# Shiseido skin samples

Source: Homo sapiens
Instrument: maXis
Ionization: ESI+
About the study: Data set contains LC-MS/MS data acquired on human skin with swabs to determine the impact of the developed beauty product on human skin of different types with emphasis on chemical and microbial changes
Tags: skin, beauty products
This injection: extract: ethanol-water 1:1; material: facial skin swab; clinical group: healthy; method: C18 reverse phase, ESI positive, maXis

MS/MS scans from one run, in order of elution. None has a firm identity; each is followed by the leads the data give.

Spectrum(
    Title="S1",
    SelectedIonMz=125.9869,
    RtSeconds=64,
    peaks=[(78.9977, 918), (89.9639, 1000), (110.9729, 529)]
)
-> Likely inorganic or metal-containing ion. This scan alone may not settle the call. Confidence 0.65.

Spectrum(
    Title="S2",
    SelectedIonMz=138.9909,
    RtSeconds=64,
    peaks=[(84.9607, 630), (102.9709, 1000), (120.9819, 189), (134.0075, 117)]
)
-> Probably not a sample metabolite as such: calcium adduct ion, CaCH7O5+. Confidence 0.79.

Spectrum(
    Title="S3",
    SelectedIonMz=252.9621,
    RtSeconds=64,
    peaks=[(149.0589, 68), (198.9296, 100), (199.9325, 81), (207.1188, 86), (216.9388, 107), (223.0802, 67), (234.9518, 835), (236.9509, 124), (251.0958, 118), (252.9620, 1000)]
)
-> Likely inorganic or metal-containing ion. This scan alone may not settle the call. Confidence 0.78.

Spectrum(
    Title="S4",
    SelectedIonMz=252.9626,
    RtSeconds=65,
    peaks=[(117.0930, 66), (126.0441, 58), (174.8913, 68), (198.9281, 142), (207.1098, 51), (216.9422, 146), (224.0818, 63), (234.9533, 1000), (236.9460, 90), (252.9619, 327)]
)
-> Likely inorganic or metal-containing ion. Confidence 0.80.

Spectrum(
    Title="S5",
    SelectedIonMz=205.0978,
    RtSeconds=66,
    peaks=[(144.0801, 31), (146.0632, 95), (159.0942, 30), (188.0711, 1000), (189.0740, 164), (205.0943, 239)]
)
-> [M+H]+ of C11H12N2O2; best candidate, uncertain: Tryptophan, NC(Cc1c[nH]c2ccccc12)C(=O)O. This scan alone may not settle the call. Confidence 0.70.
Structure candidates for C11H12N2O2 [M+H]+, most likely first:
Tryptophan, NC(Cc1c[nH]c2ccccc12)C(=O)O 70%
not listed 30%
Assigned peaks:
188.0711 C11H10NO2+ loss of NH3

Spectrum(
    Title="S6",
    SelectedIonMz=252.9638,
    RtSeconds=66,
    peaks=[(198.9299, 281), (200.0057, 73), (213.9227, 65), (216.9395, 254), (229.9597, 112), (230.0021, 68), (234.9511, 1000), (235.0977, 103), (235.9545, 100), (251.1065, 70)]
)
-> Likely inorganic or metal-containing ion. Confidence 0.80.

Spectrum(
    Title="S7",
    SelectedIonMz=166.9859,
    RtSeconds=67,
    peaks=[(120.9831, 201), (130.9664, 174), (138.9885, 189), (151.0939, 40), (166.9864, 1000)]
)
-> Likely inorganic or metal-containing ion. This scan alone may not settle the call. Confidence 0.78.

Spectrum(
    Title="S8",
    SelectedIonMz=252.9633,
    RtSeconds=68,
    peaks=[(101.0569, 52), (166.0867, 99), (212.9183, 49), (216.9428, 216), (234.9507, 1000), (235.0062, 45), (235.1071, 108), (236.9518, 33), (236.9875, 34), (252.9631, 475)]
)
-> Likely inorganic or metal-containing ion. Confidence 0.80.

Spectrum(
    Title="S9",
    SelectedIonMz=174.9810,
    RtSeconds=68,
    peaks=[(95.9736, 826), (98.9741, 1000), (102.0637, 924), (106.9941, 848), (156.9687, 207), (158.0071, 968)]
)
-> Likely inorganic or metal-containing ion. This scan alone may not settle the call. Confidence 0.75.

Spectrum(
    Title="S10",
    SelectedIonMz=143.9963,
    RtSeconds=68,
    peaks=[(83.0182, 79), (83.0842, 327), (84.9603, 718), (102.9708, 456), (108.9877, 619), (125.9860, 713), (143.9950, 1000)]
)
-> Likely inorganic or metal-containing ion. Confidence 0.80.

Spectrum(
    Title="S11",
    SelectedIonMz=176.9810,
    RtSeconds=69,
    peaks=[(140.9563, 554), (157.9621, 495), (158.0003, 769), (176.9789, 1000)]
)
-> Likely inorganic or metal-containing ion. This scan alone may not settle the call. Confidence 0.77.

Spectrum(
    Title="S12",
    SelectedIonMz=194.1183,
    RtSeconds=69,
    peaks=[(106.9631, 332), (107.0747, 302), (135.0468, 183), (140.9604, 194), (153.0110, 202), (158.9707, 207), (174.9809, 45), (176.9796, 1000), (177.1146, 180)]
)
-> Tentative composition C11H16NO2+. This scan alone may not settle the call. Much of the strong signal is not assigned to this ion.

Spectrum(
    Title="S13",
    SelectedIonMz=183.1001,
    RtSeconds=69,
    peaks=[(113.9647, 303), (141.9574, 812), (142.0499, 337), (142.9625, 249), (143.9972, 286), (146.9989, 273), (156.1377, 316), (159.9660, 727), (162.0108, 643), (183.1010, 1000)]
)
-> Likely inorganic or metal-containing ion. This scan alone may not settle the call. Confidence 0.78.

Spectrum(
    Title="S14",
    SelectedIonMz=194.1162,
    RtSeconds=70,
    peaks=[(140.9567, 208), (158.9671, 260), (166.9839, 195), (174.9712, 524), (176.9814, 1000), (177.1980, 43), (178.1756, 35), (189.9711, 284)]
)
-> Tentative composition C11H16NO2+. This scan alone may not settle the call. Much of the strong signal is not assigned to this ion.

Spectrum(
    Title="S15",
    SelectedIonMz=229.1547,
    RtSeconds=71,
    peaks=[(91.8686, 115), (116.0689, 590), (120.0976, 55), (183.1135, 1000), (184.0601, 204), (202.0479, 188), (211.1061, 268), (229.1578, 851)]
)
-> Likely formula C11H20N2O3 ([M+H]+, ion C11H21N2O3+). Class: Carboxylic acids and derivatives. This scan alone may not settle the call. Confidence 0.91.
Assigned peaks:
183.1135 C9H15N2O2+ loss of C2H6O
116.0689 C5H10NO2+ loss of C6H11NO
